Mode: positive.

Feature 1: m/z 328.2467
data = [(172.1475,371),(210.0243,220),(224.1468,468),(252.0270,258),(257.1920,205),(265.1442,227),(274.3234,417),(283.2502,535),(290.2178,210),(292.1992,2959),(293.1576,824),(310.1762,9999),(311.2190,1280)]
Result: The ion is C18H34NO4+. This scan alone may not settle the call. Much of the strong signal is not assigned to this ion. It comes off at 304 s.

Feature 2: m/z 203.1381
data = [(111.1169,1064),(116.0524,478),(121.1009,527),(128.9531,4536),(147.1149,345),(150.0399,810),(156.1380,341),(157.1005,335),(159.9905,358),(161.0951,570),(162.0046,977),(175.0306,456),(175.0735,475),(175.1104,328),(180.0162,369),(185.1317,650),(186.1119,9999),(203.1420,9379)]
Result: Losses from the precursor: NH3 to 186.1119. It comes off at 304 s.

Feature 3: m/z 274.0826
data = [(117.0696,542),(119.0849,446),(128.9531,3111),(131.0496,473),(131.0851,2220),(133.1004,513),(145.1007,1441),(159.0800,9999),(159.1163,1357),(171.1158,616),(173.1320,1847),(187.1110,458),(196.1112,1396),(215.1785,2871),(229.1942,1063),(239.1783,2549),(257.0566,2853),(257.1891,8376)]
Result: Losses from the precursor: NH3 to 257.0566. Fragments with one fitting formula: 133.1004 C10H13+, 131.0851 C10H11+, 117.0696 C9H9+. It comes off at 308 s.

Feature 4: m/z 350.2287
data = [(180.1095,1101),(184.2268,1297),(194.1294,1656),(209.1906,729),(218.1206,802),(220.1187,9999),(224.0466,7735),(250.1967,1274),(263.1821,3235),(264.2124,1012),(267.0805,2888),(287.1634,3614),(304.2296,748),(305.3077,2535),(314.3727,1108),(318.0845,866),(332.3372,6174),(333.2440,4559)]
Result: Ion formula probably C18H33NNaO4+. Another ion of the same compound would help confirm this. It comes off at 313 s.

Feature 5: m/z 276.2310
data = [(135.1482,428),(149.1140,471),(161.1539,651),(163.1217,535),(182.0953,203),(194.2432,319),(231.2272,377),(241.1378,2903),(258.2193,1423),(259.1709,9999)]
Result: The ion is C18H30NO+. This scan alone may not settle the call. Much of the strong signal is not assigned to this ion. It comes off at 316 s.

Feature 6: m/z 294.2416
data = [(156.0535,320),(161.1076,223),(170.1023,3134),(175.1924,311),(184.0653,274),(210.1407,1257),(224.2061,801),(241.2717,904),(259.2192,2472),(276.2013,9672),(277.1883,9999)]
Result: The ion is C18H32NO2+. This scan alone may not settle the call. Much of the strong signal is not assigned to this ion. It comes off at 321 s.

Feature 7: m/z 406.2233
data = [(140.0255,228,"C7H7ClN+"),(154.1219,155),(170.0958,201),(199.1429,157),(206.0725,901,"C12H13ClN+"),(208.0879,843,"C12H15ClN+"),(220.0879,159),(233.0833,852,"C13H14ClN2+"),(249.1140,239,"C14H18ClN2+"),(267.2060,3657,"C15H27N2O2+"),(305.1404,951,"C17H22ClN2O+"),(306.1246,752,"C17H21ClNO2+"),(323.1513,3681,"C17H24ClN2O2+ (C5H9N lost)"),(371.1878,752,"C22H28ClN2O+ (H2O + NH3 lost)"),(372.1711,1037),(388.2144,5229,"C22H31ClN3O+ (H2O lost)"),(389.1979,5146,"C22H30ClN2O2+ (NH3 lost)"),(406.2243,9999,"C22H33ClN3O2+ (precursor)")]
Result: Likely formula C22H32ClN3O2 ([M+H]+, ion C22H33ClN3O2+). (p = 0.83). It comes off at 321 s.

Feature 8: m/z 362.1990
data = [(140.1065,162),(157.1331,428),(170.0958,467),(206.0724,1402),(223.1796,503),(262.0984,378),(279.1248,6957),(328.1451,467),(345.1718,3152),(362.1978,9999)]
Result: Fragments with one fitting formula: 170.0958 C12H12N+, 157.1331 C8H17N2O+. Formula candidates: C20H29ClN3O+, score 0.24. It comes off at 322 s.

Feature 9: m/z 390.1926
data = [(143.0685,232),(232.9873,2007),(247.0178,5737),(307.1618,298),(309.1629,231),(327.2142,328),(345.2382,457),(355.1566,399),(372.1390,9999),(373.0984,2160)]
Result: The ion is C21H29ClN3O2+. This scan alone may not settle the call. Much of the strong signal is not assigned to this ion. It comes off at 325 s.

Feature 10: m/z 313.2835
data = [(128.1430,9999,"C8H18N+"),(142.1585,3610,"C9H20N+"),(154.1221,1220,"C9H16NO+"),(171.1486,3396,"C9H19N2O+"),(186.1482,510,"C10H20NO2+"),(313.2845,772,"C18H37N2O2+ (precursor)")]
Result: Ion formula probably C18H37N2O2+. (p = 0.78). It comes off at 328 s.

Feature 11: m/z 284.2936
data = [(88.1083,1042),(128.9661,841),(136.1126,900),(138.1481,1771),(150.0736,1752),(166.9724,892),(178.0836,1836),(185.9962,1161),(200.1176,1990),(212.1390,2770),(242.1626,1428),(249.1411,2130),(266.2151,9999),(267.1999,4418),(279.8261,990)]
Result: Ion formula probably C18H38NO+. It comes off at 332 s.

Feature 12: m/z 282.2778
data = [(95.0853,975,"C7H11+"),(97.1009,1540,"C7H13+"),(100.0754,671,"C5H10NO+"),(109.1008,975,"C8H13+"),(111.0801,612,"C7H11O+"),(111.1165,1033,"C8H15+"),(114.0910,1302,"C6H12NO+"),(121.1008,937,"C9H13+"),(125.0955,574,"C8H13O+"),(128.1065,1013,"C7H14NO+"),(135.1164,1341,"C10H15+"),(142.1221,646,"C8H16NO+"),(149.1319,1222,"C11H17+"),(163.1475,807),(177.1632,611),(247.2411,3706,"C18H31+ (H2O + NH3 lost)"),(265.2516,3281,"C18H33O+ (NH3 lost)"),(282.2783,9999,"C18H36NO+ (precursor)")]
Result: A weak lead: FA 18:1 amide, C18H35NO, [M+H]+. (p = 0.53). It comes off at 341 s.

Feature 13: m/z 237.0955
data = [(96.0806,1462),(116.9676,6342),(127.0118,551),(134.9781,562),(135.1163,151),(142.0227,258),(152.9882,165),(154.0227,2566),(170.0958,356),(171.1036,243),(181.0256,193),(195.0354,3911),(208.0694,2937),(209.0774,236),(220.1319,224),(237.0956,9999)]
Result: No confident match or formula. It comes off at 343 s.

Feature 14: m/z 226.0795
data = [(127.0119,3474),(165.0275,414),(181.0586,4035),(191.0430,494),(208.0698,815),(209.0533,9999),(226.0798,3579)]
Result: Ion formula probably C12H15ClNO+. The selected precursor is its M+2 isotope peak. It comes off at 347 s.

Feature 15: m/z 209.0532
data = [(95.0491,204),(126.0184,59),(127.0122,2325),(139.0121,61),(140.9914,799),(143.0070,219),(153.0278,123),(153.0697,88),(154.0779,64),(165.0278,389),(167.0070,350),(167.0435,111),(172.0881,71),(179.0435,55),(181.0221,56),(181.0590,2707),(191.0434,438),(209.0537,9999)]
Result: The ion is C12H12ClO+. The selected precursor is its M+2 isotope peak. It comes off at 347 s.

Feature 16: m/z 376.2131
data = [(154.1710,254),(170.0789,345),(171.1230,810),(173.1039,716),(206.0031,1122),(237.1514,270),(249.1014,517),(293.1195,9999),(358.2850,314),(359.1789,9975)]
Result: Ion formula probably C21H31ClN3O+. This scan alone may not settle the call. It comes off at 353 s.

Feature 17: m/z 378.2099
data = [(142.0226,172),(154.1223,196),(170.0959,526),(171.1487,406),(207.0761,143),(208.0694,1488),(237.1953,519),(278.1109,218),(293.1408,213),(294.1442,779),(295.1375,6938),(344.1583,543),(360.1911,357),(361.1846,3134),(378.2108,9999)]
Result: Losses from the precursor: NH3 to 361.1846. Fragments with one fitting formula: 171.1487 C9H19N2O+, 170.0959 C12H12N+. Formula candidates: C16H29N5NaO4+, score 0.14. It comes off at 359 s.

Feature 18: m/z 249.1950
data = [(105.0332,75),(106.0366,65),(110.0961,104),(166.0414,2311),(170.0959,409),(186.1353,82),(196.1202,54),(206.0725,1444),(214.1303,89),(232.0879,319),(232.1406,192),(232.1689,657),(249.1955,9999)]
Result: Losses from the precursor: NH3 to 232.1689. It comes off at 362 s.

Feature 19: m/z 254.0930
data = [(125.0150,3332,"C7H6Cl+"),(163.0306,364),(177.0462,496,"C11H10Cl+ (C2H7NO2 lost)"),(179.0618,4231,"C11H12Cl+ (C2H5NO2 lost)"),(189.0461,360),(200.1066,897,"C13H14NO+ (H3ClO lost)"),(201.1144,454),(207.0566,9999,"C12H12ClO+ (CH5NO lost)"),(208.0883,388),(236.0830,3093,"C13H15ClNO+ (H2O lost)"),(254.0936,4294,"C13H17ClNO2+ (precursor)")]
Result: Tentatively 2-(2-chlorophenyl)-2-[hydroxy(methyl)amino]cyclohexan-1-one, CN(O)C1(c2ccccc2Cl)CCCCC1=O (C13H16ClNO2, [M+H]+). Class: Benzene and substituted derivatives. (p = 0.56). It comes off at 367 s.
Structure candidates for C13H16ClNO2 [M+H]+, most likely first: 2-(2-chlorophenyl)-2-[hydroxy(methyl)amino]cyclohexan-1-one, CN(O)C1(c2ccccc2Cl)CCCCC1=O, p=0.56; Cyclohexanone, 2-(2-chlorophenyl)-6-hydroxy-2-(methylamino), CNC1(c2ccccc2Cl)CCCC(O)C1=O, p=0.14; not listed, p=0.30

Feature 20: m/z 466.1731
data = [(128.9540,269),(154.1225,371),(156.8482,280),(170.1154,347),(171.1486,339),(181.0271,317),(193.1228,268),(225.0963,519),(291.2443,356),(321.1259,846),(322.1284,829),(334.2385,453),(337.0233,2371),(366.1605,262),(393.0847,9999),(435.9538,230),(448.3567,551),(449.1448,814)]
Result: Unassigned. It comes off at 369 s.

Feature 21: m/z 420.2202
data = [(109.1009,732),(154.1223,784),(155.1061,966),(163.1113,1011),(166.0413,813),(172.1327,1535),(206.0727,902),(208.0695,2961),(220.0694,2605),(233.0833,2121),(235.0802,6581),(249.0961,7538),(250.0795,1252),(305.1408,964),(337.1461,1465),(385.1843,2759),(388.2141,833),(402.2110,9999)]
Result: Losses from the precursor: H2O to 402.2110, H2O + NH3 to 385.1843. Fragments with one fitting formula: 172.1327 C9H18NO2+, 163.1113 C11H15O+, 155.1061 C9H15O2+, 154.1223 C9H16NO+, 109.1009 C8H13+. It comes off at 372 s.

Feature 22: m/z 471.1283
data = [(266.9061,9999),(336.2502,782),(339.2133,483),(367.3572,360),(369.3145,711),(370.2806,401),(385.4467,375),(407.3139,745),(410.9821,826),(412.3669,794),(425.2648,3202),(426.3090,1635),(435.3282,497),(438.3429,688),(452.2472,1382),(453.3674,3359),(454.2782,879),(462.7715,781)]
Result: Ion formula probably C19H30NaO8P2+. Another ion of the same compound would help confirm this. It comes off at 380 s.

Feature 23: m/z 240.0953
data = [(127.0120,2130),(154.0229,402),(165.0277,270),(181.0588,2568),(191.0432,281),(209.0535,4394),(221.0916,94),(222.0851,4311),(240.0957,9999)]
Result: Losses from the precursor: H2O to 222.0851, CH5N to 209.0535. It comes off at 381 s.

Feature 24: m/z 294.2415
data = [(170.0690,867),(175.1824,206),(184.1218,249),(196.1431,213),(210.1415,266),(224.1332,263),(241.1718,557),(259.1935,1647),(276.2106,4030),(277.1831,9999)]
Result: Ion formula probably C18H32NO2+. This scan alone may not settle the call. Much of the strong signal is not assigned to this ion. It comes off at 385 s.

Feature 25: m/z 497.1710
data = [(94.0837,537),(128.9525,1254),(164.9206,932),(174.9505,487),(189.1740,506),(211.0184,1844,"C13H6ClN+•"),(249.2557,538),(260.0800,9999,"C13H16ClNNaO+"),(307.2369,894,"C18H31N2O2+"),(308.2410,591),(310.2791,458),(389.9288,478),(416.7736,582),(441.0857,597)]
Result: Likely Ketamine, CNC1(c2ccccc2Cl)CCCCC1=O (C13H16ClNO, [2M+Na]+). Another ion of the same compound would help confirm this. (p = 0.73). It comes off at 392 s.

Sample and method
Sample origin: Mus musculus
Instrument: LTQ Orbitrap Velos
Sample metadata: time: 4 days; strain: C57BL/6J; method: LC-MS/MS lipidomics, positive mode, C18 150 mm; material: brain cortex; extract: MPLEx chloroform/methanol, lipid phase; treatment: mock (PBS)
Project: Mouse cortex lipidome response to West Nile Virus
Tags: omics, lipidomics, WNV
